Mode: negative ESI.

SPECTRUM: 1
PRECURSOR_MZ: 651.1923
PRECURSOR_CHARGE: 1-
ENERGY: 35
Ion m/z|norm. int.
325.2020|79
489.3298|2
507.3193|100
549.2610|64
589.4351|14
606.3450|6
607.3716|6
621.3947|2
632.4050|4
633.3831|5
Ion formula probably C30H35O16-. This scan alone may not settle the call. Some main peaks are unassigned, so the spectrum may be mixed. Observed at 2495 s.

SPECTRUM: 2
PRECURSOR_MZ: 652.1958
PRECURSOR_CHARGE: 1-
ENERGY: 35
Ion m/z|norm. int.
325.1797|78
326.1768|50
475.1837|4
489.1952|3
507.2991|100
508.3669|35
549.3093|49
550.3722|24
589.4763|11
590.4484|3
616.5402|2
Ion formula probably C30H35O16-. The selected precursor is its M+1 isotope peak. Observed at 2497 s.

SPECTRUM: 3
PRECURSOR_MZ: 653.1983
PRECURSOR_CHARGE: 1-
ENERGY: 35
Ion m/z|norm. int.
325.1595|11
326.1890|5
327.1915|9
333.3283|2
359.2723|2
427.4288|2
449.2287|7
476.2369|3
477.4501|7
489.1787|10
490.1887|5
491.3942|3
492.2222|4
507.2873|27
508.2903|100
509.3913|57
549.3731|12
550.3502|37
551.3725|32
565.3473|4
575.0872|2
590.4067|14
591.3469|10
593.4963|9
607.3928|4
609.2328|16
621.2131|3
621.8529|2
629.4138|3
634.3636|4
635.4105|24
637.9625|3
Ion formula probably C30H35O16-. The selected precursor is its M+2 isotope peak. Observed at 2498 s.

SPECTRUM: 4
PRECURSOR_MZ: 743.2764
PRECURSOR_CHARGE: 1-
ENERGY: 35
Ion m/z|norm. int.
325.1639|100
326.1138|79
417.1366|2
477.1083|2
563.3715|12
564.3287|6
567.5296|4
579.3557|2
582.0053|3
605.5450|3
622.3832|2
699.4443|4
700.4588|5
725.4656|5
Ion formula probably C34H47O18-. This scan alone may not settle the call. Observed at 2510 s.

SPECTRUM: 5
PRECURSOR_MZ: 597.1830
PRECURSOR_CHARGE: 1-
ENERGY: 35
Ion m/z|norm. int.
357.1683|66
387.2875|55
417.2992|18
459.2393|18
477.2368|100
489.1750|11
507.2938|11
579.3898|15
Composition C27H33O15-; not identified further. This scan alone may not settle the call. Some main peaks are unassigned, so the spectrum may be mixed. Observed at 2513 s.

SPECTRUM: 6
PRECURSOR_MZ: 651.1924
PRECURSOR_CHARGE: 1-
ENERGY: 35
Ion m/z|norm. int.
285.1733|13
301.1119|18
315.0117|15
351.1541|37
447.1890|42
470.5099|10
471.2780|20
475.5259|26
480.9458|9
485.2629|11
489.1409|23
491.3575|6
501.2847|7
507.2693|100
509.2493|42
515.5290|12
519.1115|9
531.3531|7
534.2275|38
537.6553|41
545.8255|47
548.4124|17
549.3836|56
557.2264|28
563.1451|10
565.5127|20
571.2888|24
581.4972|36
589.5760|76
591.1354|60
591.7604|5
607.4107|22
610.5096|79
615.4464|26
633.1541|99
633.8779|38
Ion formula probably C30H35O16-. Some main peaks are unassigned, so the spectrum may be mixed. Observed at 2528 s.

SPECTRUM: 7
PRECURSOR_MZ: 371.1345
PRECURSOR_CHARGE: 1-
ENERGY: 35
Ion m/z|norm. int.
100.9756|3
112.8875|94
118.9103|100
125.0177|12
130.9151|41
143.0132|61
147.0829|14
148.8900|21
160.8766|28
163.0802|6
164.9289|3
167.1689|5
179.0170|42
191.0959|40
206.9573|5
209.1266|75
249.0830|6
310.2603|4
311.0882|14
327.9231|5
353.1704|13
Ion formula probably C17H23O9-. This scan alone may not settle the call. Some main peaks are unassigned, so the spectrum may be mixed. Observed at 2530 s.

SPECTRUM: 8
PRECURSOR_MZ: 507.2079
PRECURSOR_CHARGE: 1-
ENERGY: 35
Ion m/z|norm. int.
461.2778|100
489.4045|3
Composition C22H35O13-; not identified further. This scan alone may not settle the call. Some main peaks are unassigned, so the spectrum may be mixed. Observed at 2530 s.

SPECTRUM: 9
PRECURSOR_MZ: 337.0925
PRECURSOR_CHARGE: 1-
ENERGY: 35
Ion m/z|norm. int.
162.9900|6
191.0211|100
Composition C16H17O8-; not identified further. This scan alone may not settle the call. Observed at 2536 s.

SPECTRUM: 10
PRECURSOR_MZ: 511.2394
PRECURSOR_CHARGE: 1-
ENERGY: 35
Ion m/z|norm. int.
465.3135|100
Ion formula probably C22H39O13-. This scan alone may not settle the call. Some main peaks are unassigned, so the spectrum may be mixed. Observed at 2542 s.

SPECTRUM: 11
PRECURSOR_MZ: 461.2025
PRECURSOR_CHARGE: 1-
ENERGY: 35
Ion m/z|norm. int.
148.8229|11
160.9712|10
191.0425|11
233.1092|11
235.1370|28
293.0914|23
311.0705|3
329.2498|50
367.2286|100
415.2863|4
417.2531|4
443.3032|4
Ion formula probably C21H33O11-. This ion alone may not settle the call. Some main peaks are unassigned, so the spectrum may be mixed. Observed at 2549 s.

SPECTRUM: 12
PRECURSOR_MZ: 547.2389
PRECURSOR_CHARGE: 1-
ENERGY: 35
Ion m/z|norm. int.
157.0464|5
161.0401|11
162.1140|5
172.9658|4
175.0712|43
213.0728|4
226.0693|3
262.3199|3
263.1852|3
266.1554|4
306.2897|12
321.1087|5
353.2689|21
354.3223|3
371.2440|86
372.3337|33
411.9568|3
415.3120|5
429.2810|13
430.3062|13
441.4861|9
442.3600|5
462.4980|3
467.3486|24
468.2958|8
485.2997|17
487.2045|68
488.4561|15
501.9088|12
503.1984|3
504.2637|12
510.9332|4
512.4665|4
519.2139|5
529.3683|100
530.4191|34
Ion formula probably C25H39O13-. This scan alone may not settle the call. Some main peaks are unassigned, so the spectrum may be mixed. Observed at 2550 s.

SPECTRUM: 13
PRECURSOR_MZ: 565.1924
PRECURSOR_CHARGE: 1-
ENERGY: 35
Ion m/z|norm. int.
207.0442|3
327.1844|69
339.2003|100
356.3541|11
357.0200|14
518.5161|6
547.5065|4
Composition C27H33O13-; not identified further. This scan alone may not settle the call. Observed at 2566 s.

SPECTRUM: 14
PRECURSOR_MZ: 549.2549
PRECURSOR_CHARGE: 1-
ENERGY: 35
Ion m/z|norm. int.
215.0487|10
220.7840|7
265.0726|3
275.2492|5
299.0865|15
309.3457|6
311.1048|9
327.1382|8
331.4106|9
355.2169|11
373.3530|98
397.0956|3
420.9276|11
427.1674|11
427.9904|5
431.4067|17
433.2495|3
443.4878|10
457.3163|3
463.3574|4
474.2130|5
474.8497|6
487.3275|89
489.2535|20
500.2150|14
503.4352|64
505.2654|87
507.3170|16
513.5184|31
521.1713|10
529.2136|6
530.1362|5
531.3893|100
Ion formula probably C25H41O13-. Some main peaks are unassigned, so the spectrum may be mixed. Observed at 2572 s.

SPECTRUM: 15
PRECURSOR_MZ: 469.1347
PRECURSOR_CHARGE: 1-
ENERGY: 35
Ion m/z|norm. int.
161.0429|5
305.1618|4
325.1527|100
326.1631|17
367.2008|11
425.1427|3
Ion formula probably C21H25O12-. This scan alone may not settle the call. Some main peaks are unassigned, so the spectrum may be mixed. Observed at 2572 s.

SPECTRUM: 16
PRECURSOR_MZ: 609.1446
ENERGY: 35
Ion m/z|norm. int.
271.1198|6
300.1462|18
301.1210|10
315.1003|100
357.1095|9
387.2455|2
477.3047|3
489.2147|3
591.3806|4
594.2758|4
Composition C27H29O16-; not identified further. This scan alone may not settle the call. Observed at 2580 s.

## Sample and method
Listed for the study as a whole: Petroselinum crispum, blank sample
MS platform: LTQ-FT (Thermo Fisher Scientific)
Run details: treatment: cultivation shelf grown, 15N labeled; tissue: shoot; cultivar: Paramount; organism: Petroselinum crispum
Title: LC-MS analysis of parsley
